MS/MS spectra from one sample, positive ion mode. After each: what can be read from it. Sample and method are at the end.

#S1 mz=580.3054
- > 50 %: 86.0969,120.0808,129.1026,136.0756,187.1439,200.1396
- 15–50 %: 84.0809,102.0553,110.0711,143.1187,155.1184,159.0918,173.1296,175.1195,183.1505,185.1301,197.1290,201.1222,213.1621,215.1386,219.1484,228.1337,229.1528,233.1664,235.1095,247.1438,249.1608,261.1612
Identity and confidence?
Fragments with one fitting formula: 159.0918 C10H11N2+, 155.1184 C8H15N2O+, 143.1187 C7H15N2O+, 129.1026 C6H13N2O+, 120.0808 C8H10N+, 110.0711 C5H8N3+, 102.0553 C4H8NO2+, 86.0969 C5H12N+, 84.0809 C5H10N+. Commonly read as 159.0918 (tryptophan immonium), 120.0808 (phenylalanine immonium), 110.0711 (histidine immonium), though other structures fit. Formula: undetermined. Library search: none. Retention time: 4.0 min.

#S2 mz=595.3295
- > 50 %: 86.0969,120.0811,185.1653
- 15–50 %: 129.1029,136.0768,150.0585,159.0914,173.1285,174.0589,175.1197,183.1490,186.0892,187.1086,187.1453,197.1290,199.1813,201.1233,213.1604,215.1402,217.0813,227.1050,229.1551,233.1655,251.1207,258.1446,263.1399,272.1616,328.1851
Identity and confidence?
Fragments with one fitting formula: 159.0914 C10H11N2+, 129.1029 C6H13N2O+, 120.0811 C8H10N+, 86.0969 C5H12N+. Commonly read as 159.0914 (tryptophan immonium), 120.0811 (phenylalanine immonium), 86.0969 (leucine or isoleucine immonium), though other structures fit. Formula: undetermined. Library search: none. Retention time: 4.1 min.

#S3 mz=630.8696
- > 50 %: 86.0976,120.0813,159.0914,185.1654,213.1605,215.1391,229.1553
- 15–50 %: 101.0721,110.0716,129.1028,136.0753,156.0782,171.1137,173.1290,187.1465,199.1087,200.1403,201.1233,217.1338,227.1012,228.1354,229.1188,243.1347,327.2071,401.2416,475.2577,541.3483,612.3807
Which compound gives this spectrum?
Fragments with one fitting formula: 173.1290 C8H17N2O2+, 171.1137 C8H15N2O2+, 159.0914 C10H11N2+, 129.1028 C6H13N2O+, 120.0813 C8H10N+, 110.0716 C5H8N3+. Commonly read as 159.0914 (tryptophan immonium), 120.0813 (phenylalanine immonium), 110.0716 (histidine immonium), though other structures fit. Formula: undetermined. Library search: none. Retention time: 4.1 min.

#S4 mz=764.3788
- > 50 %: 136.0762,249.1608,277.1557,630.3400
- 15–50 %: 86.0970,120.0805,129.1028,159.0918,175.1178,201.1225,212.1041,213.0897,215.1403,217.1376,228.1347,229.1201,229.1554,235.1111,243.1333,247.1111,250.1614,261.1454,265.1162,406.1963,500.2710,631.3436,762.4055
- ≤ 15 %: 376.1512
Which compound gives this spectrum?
Fragments with one fitting formula: 159.0918 C10H11N2+, 136.0762 C8H10NO+, 129.1028 C6H13N2O+, 120.0805 C8H10N+, 86.0970 C5H12N+. Commonly read as 159.0918 (tryptophan immonium), 136.0762 (tyrosine immonium), 120.0805 (phenylalanine immonium), though other structures fit. Formula: undetermined. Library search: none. Retention time: 4.1 min.

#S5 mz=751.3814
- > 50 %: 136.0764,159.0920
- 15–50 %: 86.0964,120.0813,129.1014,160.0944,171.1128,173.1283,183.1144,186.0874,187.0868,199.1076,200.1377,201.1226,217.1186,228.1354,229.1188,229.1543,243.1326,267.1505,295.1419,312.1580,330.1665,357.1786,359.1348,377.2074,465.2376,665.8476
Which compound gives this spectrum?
Fragments with one fitting formula: 159.0920 C10H11N2+, 136.0764 C8H10NO+, 120.0813 C8H10N+, 86.0964 C5H12N+. Commonly read as 159.0920 (tryptophan immonium), 136.0764 (tyrosine immonium), 120.0813 (phenylalanine immonium), though other structures fit. Formula: undetermined. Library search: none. Retention time: 4.1 min.

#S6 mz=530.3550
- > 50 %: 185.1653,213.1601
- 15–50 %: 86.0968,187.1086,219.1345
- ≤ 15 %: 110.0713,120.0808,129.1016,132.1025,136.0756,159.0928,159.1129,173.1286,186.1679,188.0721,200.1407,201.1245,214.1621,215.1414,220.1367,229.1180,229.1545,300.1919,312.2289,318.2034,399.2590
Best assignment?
Ion formula probably C25H48N5O7+. Estimated probability 0.54. Retention time: 4.1 min.
Assigned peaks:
86.0968 C5H12N+
110.0713 C5H8N3+
120.0808 C8H10N+
129.1016 C6H13N2O+
132.1025 C6H14NO2+
136.0756 C8H10NO+
159.0928 C10H11N2+
159.1129 C7H15N2O2+
173.1286 C8H17N2O2+
185.1653 C10H21N2O+
187.1086 C8H15N2O3+
200.1407 C9H18N3O2+
201.1245 C9H17N2O3+
213.1601 C11H21N2O2+
219.1345 C9H19N2O4+
229.1180 C10H17N2O4+
229.1545 C11H21N2O3+
300.1919 C14H26N3O4+
312.2289 C16H30N3O3+
318.2034 C14H28N3O5+

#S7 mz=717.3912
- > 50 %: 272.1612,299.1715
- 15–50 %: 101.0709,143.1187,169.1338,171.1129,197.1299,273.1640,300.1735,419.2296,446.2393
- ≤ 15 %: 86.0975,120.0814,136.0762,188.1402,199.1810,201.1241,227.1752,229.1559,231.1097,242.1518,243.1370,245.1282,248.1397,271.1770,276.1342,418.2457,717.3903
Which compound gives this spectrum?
Fragments with one fitting formula: 169.1338 C9H17N2O+, 143.1187 C7H15N2O+, 136.0762 C8H10NO+, 120.0814 C8H10N+, 101.0709 C4H9N2O+. Formula: undetermined. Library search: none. Retention time: 4.1 min.

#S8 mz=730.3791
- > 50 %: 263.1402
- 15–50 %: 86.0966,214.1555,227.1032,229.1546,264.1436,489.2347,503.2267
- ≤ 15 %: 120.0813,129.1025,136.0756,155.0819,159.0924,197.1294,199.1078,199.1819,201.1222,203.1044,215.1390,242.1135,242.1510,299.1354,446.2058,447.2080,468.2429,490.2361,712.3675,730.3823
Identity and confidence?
Fragments with one fitting formula: 159.0924 C10H11N2+, 155.0819 C7H11N2O2+, 129.1025 C6H13N2O+, 120.0813 C8H10N+, 86.0966 C5H12N+. Commonly read as 86.0966 (leucine or isoleucine immonium), though other structures fit. Formula: undetermined. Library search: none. Retention time: 4.1 min.

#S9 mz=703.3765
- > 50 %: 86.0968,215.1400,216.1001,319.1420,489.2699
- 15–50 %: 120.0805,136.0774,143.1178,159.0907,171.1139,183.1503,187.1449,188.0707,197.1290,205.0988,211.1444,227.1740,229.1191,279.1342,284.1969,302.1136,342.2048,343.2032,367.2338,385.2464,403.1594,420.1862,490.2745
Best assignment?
Fragments with one fitting formula: 120.0805 C8H10N+, 86.0968 C5H12N+. Commonly read as 120.0805 (phenylalanine immonium), 86.0968 (leucine or isoleucine immonium), though other structures fit. Formula: undetermined. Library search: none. Retention time: 4.2 min.

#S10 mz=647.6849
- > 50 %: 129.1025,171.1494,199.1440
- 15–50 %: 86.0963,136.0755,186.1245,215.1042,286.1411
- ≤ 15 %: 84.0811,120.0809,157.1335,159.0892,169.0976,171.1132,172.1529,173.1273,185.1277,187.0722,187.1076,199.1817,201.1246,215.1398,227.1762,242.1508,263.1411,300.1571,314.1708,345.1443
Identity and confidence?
Fragments with one fitting formula: 171.1494 C9H19N2O+, 171.1132 C8H15N2O2+, 169.0976 C8H13N2O2+, 129.1025 C6H13N2O+, 120.0809 C8H10N+, 86.0963 C5H12N+, 84.0811 C5H10N+. Formula: undetermined. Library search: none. Retention time: 4.2 min.

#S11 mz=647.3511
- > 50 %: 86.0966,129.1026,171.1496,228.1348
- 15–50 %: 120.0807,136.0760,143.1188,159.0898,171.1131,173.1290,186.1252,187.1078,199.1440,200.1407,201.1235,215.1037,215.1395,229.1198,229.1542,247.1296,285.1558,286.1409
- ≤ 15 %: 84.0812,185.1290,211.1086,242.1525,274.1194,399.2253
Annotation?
Fragments with one fitting formula: 173.1290 C8H17N2O2+, 171.1496 C9H19N2O+, 171.1131 C8H15N2O2+, 143.1188 C7H15N2O+, 136.0760 C8H10NO+, 129.1026 C6H13N2O+, 120.0807 C8H10N+, 86.0966 C5H12N+, 84.0812 C5H10N+. Commonly read as 136.0760 (tyrosine immonium), 120.0807 (phenylalanine immonium), 86.0966 (leucine or isoleucine immonium), though other structures fit. Tentative formulas, best first: C29H51N4O12+ 0.08. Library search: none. Retention time: 4.2 min.

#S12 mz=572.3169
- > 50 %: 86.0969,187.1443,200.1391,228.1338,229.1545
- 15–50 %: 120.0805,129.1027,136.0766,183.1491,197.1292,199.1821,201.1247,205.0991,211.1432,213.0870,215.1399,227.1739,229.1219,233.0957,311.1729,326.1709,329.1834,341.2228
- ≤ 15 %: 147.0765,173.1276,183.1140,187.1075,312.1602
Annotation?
Fragments with one fitting formula: 147.0765 C5H11N2O3+, 136.0766 C8H10NO+, 129.1027 C6H13N2O+, 120.0805 C8H10N+, 86.0969 C5H12N+. Commonly read as 136.0766 (tyrosine immonium), 120.0805 (phenylalanine immonium), 86.0969 (leucine or isoleucine immonium), though other structures fit. Formula: undetermined. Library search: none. Retention time: 4.2 min.

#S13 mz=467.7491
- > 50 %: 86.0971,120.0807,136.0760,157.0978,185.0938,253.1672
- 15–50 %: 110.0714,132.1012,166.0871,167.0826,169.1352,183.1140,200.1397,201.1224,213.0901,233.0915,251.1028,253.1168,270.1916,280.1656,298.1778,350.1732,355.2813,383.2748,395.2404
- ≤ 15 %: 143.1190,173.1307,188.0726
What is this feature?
Fragments with one fitting formula: 166.0871 C9H12NO2+, 157.0978 C7H13N2O2+, 136.0760 C8H10NO+, 120.0807 C8H10N+, 110.0714 C5H8N3+, 86.0971 C5H12N+. Commonly read as 136.0760 (tyrosine immonium), 120.0807 (phenylalanine immonium), 110.0714 (histidine immonium), though other structures fit. Formula: undetermined. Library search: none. Retention time: 4.3 min.

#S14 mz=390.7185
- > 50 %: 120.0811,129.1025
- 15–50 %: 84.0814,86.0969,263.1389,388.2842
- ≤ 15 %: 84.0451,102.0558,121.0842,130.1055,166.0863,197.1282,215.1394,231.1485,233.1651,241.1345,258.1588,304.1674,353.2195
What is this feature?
Fragments with one fitting formula: 129.1025 C6H13N2O+, 120.0811 C8H10N+, 102.0558 C4H8NO2+, 86.0969 C5H12N+, 84.0814 C5H10N+, 84.0451 C4H6NO+. Commonly read as 120.0811 (phenylalanine immonium), 84.0814 (lysine or pipecolate immonium), though other structures fit. Formula: undetermined. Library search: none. Retention time: 4.3 min.

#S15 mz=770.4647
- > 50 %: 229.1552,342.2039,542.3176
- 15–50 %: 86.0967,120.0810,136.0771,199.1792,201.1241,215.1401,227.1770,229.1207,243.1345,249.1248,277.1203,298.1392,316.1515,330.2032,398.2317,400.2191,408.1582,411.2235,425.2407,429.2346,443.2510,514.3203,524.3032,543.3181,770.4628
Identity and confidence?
Ion formula probably C36H64N7O11+. Estimated probability 0.69. Retention time: 4.3 min.
Assigned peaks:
86.0967 C5H12N+
120.0810 C8H10N+
201.1241 C9H17N2O3+
215.1401 C10H19N2O3+
229.1207 C11H13N6+
229.1552 C11H21N2O3+
243.1345 C11H19N2O4+
249.1248 C13H17N2O3+
277.1203 C15H13N6+
398.2317 C20H28N7O2+
408.1582 C23H18N7O+
514.3203 C19H44N7O9+
524.3032 C20H42N7O9+
770.4628 C36H64N7O11+ (precursor)

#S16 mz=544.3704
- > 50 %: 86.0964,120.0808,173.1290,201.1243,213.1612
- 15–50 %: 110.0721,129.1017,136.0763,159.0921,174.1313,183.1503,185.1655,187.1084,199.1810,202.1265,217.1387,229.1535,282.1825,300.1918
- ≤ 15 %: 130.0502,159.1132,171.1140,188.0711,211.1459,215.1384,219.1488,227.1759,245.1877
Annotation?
Fragments with one fitting formula: 173.1290 C8H17N2O2+, 159.1132 C7H15N2O2+, 159.0921 C10H11N2+, 136.0763 C8H10NO+, 130.0502 C5H8NO3+, 120.0808 C8H10N+, 86.0964 C5H12N+. Commonly read as 159.0921 (tryptophan immonium), 136.0763 (tyrosine immonium), 120.0808 (phenylalanine immonium), though other structures fit. Formula: undetermined. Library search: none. Retention time: 4.3 min.

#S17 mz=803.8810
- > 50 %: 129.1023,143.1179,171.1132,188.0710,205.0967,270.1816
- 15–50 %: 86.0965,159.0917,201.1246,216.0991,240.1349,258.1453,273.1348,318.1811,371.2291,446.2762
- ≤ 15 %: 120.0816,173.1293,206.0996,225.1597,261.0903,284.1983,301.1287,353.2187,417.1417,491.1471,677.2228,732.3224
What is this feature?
Fragments with one fitting formula: 171.1132 C8H15N2O2+, 159.0917 C10H11N2+, 129.1023 C6H13N2O+, 120.0816 C8H10N+, 86.0965 C5H12N+. Commonly read as 159.0917 (tryptophan immonium), 86.0965 (leucine or isoleucine immonium), though other structures fit. Formula: undetermined. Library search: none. Retention time: 4.4 min.

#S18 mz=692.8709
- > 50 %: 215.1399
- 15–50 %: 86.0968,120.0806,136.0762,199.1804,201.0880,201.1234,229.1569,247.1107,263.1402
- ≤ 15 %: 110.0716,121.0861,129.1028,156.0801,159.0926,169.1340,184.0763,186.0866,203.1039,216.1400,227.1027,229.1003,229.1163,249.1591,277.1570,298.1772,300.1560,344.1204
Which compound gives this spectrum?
Fragments with one fitting formula: 169.1340 C9H17N2O+, 159.0926 C10H11N2+, 136.0762 C8H10NO+, 129.1028 C6H13N2O+, 121.0861 C5H13O3+, 120.0806 C8H10N+, 110.0716 C5H8N3+, 86.0968 C5H12N+. Commonly read as 136.0762 (tyrosine immonium), 120.0806 (phenylalanine immonium), 86.0968 (leucine or isoleucine immonium), though other structures fit. Formula: undetermined. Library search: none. Retention time: 4.5 min.

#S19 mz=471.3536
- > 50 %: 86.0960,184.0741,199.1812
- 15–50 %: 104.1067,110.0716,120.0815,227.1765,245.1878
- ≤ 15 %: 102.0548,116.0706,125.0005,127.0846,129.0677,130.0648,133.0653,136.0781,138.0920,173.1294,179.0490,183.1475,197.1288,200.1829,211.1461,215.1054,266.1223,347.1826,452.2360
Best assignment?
Fragments with one fitting formula: 138.0920 C8H12NO+, 130.0648 C9H8N+, 120.0815 C8H10N+, 116.0706 C5H10NO2+, 110.0716 C5H8N3+, 104.1067 C5H14NO+, 102.0548 C4H8NO2+, 86.0960 C5H12N+. Commonly read as 120.0815 (phenylalanine immonium), 110.0716 (histidine immonium), 104.1067 (choline), though other structures fit. Formula: undetermined. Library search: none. Retention time: 4.5 min.

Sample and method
Species: Kyphosus
Mass spectrometer: maXis
Gut section: midgut 1
Method: polar C18, ESI positive, DDA, maXis HD
Extract: 50% MeOH/H2O
Material: gut digesta
Project: Fishgut Samples from Kona June 2019
MassIVE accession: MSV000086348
